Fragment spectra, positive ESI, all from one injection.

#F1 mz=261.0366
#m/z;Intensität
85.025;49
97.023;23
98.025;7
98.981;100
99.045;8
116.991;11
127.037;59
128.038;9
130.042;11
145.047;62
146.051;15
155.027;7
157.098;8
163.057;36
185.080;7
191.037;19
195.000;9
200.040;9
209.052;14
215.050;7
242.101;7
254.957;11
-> The ion is C6H14O9P+. Much of the strong signal is not assigned to this ion. It comes off at 0.3 min.

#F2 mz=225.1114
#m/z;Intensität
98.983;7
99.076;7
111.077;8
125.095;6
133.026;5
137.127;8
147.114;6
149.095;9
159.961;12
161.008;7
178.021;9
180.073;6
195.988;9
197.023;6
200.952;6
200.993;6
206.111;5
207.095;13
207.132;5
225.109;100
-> Best ion formula, uncertain: C12H17O4+. The call may need more than this one scan. It comes off at 1.9 min.

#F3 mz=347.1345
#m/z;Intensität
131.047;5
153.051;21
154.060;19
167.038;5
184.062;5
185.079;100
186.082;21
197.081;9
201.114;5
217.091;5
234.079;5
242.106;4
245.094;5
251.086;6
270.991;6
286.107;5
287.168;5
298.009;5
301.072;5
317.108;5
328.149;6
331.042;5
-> Ion C15H23O9+, likely [M+H]+ of C15H22O9; structure open. It comes off at 2.3 min.
Fragment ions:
m/z 185.079 C9H13O4+ loss of C6H10O5
m/z 197.081 C10H13O4+ loss of C5H10O5

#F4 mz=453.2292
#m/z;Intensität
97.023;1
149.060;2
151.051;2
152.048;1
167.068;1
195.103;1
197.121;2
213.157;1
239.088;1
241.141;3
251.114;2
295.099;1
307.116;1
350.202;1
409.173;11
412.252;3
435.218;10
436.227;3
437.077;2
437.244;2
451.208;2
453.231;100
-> Mass differences fit H2O to 435.218. Tentative formulas, best first: C28H29N4O2+, score 0.19. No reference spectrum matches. It comes off at 2.4 min.

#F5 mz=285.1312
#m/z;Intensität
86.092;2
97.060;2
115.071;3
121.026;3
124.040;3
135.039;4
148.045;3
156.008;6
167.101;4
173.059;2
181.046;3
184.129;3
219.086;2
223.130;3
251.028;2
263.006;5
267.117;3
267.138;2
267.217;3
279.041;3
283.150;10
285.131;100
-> Formula: undetermined. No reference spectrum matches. It comes off at 2.7 min.

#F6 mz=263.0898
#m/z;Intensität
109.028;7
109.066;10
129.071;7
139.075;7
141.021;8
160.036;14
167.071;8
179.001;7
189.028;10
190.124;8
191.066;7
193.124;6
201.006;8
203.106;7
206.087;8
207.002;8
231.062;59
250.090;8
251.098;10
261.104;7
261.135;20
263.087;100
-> Mass differences fit CH4O to 231.062. Fragments with one fitting formula: 109.066 C7H9O+. Formula: undetermined. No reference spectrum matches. It comes off at 3.0 min.

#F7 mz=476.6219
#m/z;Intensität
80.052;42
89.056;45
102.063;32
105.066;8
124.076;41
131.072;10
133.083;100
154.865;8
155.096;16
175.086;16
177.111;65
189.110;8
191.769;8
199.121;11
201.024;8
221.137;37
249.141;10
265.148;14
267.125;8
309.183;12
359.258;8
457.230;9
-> Fragments with one fitting formula: 124.076 C7H10NO+. Formula: undetermined. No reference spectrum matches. It comes off at 3.1 min.

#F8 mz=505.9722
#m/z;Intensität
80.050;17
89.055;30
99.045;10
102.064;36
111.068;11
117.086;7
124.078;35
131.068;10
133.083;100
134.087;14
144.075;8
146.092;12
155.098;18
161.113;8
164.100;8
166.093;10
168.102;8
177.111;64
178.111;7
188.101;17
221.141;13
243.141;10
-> Fragments with one fitting formula: 102.064 C3H8N3O+, 99.045 C5H7O2+, 80.050 C5H6N+. Formula: undetermined. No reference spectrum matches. It comes off at 3.1 min.

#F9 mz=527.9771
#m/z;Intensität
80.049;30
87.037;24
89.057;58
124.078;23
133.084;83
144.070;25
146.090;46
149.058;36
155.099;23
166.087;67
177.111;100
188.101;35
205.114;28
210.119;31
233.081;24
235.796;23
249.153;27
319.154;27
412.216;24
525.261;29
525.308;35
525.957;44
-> Fragments with one fitting formula: 146.090 C5H12N3O2+, 80.049 C5H6N+. Formula: undetermined. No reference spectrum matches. It comes off at 3.1 min.

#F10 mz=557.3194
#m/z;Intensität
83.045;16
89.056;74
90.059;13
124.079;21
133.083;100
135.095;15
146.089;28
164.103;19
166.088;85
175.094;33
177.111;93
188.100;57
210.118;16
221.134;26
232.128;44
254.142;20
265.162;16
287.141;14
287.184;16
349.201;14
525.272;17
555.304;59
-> Best ion formula, uncertain: C28H49N2O7S+. This ion alone may not settle the call. It comes off at 3.1 min.
Fragment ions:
m/z 135.095 C5H15N2S+
m/z 166.088 C6H16NO2S+
m/z 175.094 C8H15O4+
m/z 221.134 C14H21S+
m/z 254.142 C10H24NO4S+

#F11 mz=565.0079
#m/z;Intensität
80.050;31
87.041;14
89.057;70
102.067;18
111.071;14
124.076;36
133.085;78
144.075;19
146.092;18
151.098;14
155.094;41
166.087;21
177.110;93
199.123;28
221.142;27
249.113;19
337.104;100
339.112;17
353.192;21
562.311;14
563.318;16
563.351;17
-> Fragments with one fitting formula: 144.075 C5H10N3O2+, 124.076 C7H10NO+, 80.050 C5H6N+. Formula: undetermined. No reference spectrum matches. It comes off at 3.1 min.

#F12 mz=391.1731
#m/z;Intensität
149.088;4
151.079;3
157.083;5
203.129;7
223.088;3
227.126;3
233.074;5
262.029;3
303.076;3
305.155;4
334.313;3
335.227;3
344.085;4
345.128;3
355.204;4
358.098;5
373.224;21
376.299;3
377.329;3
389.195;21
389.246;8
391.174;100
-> Mass differences fit C2H6O to 345.128. Formula: undetermined. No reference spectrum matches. It comes off at 3.2 min.

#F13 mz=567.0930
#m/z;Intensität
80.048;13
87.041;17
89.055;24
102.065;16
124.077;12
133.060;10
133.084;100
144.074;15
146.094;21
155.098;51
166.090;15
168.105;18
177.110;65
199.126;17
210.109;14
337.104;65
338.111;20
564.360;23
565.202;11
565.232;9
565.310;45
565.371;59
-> Fragments with one fitting formula: 144.074 C5H10N3O2+, 124.077 C7H10NO+. Formula: undetermined. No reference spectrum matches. It comes off at 3.3 min.

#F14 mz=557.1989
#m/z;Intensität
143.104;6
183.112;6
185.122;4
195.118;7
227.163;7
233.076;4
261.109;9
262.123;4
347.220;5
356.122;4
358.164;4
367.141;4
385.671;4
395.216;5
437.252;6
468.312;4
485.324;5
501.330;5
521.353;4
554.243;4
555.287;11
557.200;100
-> Best ion formula, uncertain: C27H34NaO11+. It comes off at 3.7 min.

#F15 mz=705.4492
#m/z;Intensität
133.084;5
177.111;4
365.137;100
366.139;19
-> Best ion formula, uncertain: C36H65O13+. It comes off at 4.6 min.
Ranked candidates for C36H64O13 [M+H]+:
CC(C)(C)CC(C)(C)c1ccc(OCCOCCOCCOCCOCCOCCOCCOCCOCCOCCOCC(=O)O)cc1 0.10
CCCCCCCCCc1ccc(OCCOCCOCCOCCOCCOCCOCCOCCOCCOCCOC(=O)O)cc1 (in silico) 0.08
not listed 0.82
Fragment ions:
m/z 177.111 C8H17O4+
m/z 365.137 C22H21O5+

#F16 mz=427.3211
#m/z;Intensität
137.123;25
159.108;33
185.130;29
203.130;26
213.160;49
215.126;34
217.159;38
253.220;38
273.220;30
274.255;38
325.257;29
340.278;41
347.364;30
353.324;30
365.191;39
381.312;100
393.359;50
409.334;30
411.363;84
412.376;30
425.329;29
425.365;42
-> Best ion formula, uncertain: C28H43O3+. It comes off at 5.2 min.

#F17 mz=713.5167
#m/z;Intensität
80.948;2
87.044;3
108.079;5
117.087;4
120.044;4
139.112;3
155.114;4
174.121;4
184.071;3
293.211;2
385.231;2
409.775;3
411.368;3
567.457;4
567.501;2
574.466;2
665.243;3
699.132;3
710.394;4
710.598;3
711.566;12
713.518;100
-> Mass differences fit C6H10O4 to 567.457. Fragments with one fitting formula: 174.121 C7H16N3O2+, 139.112 C9H15O+, 87.044 C4H7O2+. Formula: undetermined. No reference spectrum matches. It comes off at 6.3 min.

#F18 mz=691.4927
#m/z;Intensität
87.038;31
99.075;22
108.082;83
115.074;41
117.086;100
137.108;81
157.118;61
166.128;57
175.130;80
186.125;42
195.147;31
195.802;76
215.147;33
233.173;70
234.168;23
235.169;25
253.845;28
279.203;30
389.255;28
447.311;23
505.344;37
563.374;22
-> Fragments with one fitting formula: 137.108 C8H13N2+. Formula: undetermined. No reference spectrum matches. It comes off at 6.8 min.

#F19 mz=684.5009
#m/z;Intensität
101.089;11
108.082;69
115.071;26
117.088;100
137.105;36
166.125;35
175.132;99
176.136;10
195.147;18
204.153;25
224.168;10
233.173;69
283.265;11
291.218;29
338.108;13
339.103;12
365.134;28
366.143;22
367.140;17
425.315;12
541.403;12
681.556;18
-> Fragments with one fitting formula: 108.082 C7H10N+. Formula: undetermined. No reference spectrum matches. It comes off at 6.8 min.

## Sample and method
Sample origin: Homo sapiens
Mass spectrometer: maXis
Clinical group: healthy
Material: skin
Dataset: DrugMetabolism
